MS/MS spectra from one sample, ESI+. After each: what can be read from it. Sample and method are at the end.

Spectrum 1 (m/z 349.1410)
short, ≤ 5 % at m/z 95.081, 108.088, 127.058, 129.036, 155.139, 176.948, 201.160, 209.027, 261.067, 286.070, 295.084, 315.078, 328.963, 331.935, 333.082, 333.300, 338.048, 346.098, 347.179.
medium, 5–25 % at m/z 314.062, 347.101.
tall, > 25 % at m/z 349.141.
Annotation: The ion is C20H22NaO4+. This ion alone may not settle the call. Retention 295 s.

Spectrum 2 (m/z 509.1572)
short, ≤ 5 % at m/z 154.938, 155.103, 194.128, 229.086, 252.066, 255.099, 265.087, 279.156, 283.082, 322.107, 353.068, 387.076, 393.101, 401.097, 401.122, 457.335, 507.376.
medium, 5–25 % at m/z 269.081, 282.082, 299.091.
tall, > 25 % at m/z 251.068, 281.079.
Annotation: C29H26NaO7+; most likely C29H26O7 as [M+Na]+. No structure assigned. This scan alone may not settle the call. Retention 297 s.

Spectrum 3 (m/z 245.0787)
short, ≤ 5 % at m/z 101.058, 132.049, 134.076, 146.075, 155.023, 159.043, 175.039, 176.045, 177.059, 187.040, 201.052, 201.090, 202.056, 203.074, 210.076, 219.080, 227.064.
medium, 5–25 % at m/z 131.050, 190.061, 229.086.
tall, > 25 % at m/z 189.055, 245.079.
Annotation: Ion formula probably C12H14NaO4+. This scan alone may not settle the call. Retention 299 s.

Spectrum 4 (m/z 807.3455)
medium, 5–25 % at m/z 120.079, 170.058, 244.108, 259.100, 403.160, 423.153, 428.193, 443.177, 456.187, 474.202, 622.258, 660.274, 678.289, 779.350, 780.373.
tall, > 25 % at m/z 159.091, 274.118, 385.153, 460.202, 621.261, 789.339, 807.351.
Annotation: Precursor loses CO to 779.350. Low-mass fragments fit 159.091 C10H11N2+. Retention 300 s.

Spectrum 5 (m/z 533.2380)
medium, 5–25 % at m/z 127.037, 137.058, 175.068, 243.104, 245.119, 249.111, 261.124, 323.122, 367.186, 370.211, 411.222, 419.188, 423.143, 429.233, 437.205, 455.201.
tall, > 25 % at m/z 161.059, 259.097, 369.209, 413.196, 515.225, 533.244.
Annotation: Unassigned. Retention 300 s.

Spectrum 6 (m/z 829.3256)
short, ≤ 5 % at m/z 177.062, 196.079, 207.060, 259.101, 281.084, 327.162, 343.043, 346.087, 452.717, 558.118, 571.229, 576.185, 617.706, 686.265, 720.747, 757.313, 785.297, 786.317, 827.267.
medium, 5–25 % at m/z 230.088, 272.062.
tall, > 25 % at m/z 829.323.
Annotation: C42H46N8NaO9+; most likely C42H46N8O9 as [M+Na]+. No structure assigned. This ion alone may not settle the call. Retention 300 s.

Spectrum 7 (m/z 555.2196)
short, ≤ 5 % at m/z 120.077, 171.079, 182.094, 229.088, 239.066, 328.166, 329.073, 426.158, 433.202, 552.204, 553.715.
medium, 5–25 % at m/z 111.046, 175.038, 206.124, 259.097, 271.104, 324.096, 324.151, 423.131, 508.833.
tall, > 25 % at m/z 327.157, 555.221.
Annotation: Ion formula probably C28H36NaO10+. This scan alone may not settle the call. Retention 301 s.

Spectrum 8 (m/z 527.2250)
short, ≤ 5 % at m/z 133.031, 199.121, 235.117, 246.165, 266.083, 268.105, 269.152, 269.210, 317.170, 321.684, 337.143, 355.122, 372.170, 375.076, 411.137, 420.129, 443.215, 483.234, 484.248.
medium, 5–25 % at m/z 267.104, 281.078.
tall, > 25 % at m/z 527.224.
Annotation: Precursor loses CO2 to 483.234. Ion formula probably C27H36NaO9+. This scan alone may not settle the call. Retention 302 s.

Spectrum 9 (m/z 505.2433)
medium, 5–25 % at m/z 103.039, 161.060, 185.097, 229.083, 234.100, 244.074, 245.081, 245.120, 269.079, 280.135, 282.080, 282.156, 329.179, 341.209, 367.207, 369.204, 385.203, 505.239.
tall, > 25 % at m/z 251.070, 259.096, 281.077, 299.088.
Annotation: The ion is C27H37O9+. This scan alone may not settle the call. Retention 303 s.

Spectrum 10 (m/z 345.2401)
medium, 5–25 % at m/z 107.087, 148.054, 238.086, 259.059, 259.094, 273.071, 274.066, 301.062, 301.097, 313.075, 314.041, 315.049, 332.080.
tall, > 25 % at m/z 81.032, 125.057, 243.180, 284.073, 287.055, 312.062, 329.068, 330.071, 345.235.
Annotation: Ion formula probably C20H34NaO3+. This scan alone may not settle the call. Retention 308 s.

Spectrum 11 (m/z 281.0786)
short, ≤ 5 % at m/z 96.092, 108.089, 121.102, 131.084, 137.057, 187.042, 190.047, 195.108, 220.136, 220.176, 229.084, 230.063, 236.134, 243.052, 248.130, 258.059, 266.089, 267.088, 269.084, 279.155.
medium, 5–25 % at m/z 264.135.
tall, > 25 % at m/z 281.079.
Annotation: Ion formula probably C15H14NaO4+. This scan alone may not settle the call. Retention 310 s.

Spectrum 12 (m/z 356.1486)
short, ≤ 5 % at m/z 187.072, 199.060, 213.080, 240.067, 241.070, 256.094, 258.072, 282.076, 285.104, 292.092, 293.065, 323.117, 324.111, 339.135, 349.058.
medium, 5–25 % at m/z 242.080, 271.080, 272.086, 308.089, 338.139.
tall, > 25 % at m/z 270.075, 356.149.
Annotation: Precursor loses H2O to 338.139. The ion is C20H22NO5+. This scan alone may not settle the call. Retention 312 s.

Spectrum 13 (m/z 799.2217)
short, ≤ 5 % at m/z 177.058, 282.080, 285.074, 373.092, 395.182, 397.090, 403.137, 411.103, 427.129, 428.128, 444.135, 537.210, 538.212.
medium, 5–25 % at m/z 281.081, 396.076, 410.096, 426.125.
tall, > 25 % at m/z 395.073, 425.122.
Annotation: Assigned ions: 395.073 C19H16NaO8+, 281.081 C17H13O4+. Ion formula probably C40H40NaO16+. Retention 315 s.

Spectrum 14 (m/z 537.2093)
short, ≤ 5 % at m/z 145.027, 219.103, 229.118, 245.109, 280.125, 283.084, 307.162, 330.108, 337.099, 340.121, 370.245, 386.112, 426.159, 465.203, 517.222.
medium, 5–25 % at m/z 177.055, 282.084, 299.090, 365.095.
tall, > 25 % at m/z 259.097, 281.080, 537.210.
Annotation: Ion formula probably C28H34NaO9+. This scan alone may not settle the call. Retention 318 s.

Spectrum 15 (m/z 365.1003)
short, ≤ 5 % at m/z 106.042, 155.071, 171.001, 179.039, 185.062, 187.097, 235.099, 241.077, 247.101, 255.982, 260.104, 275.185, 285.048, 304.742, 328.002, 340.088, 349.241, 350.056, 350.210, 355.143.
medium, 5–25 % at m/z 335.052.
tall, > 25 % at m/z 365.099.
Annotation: Ion formula probably C19H18NaO6+. This scan alone may not settle the call. Retention 319 s.

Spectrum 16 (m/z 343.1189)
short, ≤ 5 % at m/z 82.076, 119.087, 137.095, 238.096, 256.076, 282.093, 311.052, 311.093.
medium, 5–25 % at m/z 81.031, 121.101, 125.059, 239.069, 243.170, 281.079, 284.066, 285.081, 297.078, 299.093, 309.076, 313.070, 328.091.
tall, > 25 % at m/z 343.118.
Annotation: Precursor loses CH4O to 311.093, C2H6O to 297.078. Fragment formulas: 313.070 C17H13O6+, 125.059 C7H9O2+. Ion formula probably C19H19O6+. Retention 320 s.

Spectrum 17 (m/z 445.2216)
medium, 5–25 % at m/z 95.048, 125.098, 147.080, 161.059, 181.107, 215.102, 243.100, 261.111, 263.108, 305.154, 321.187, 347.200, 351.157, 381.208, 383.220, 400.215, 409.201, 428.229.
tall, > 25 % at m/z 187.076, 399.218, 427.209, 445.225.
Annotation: Precursor loses 2 H2O to 409.201. Retention 322 s.

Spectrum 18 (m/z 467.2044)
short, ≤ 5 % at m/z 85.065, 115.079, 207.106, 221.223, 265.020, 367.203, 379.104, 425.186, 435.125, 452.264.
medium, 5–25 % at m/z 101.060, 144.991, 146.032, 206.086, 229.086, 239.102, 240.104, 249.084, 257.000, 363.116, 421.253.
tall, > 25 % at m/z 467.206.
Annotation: The ion is C25H32NaO7+. This ion alone may not settle the call. Retention 322 s.

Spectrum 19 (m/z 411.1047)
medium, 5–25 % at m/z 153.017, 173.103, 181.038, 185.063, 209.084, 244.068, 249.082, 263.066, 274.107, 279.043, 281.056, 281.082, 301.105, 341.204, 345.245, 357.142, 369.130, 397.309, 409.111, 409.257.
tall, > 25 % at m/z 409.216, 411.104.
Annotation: Ion formula probably C20H20NaO8+. This scan alone may not settle the call. Retention 322 s.

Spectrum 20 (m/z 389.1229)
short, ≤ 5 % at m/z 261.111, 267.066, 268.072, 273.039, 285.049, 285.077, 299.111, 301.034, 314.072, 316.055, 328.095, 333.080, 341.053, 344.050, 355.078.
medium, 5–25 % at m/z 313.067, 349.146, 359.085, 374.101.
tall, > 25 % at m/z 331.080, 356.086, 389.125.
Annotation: Fragment formulas: 331.080 C17H15O7+, 285.077 C16H13O5+. [M+H]+ of C20H20O8; a weak lead is Artemetin, COc1ccc(-c2oc3cc(OC)c(OC)c(O)c3c(=O)c2OC)cc1OC or something close to it. Retention 323 s.

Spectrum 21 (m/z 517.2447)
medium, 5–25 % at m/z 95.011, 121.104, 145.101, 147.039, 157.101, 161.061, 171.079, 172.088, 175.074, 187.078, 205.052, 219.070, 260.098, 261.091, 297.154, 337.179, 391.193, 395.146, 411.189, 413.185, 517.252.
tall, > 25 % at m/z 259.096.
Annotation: Low-mass fragments fit 157.101 C12H13+, 145.101 C11H13+. Retention 324 s.

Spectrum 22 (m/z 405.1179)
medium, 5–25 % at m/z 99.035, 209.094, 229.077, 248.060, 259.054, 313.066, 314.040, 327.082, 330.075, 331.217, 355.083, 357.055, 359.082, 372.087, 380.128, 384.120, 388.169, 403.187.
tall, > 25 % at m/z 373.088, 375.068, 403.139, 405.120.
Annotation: Ion formula probably C20H21O9+. Some main peaks are unassigned, so the spectrum may be mixed. Retention 327 s.

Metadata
Organism: Citrus sinensis
Acquired on: maXis 4G
Study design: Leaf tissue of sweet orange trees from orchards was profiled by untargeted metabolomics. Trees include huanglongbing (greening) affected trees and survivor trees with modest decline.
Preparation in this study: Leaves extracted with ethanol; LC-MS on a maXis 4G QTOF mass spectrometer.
Extract: ethanol
Material: leaf
Method: maXis 4G LC-MS
Title: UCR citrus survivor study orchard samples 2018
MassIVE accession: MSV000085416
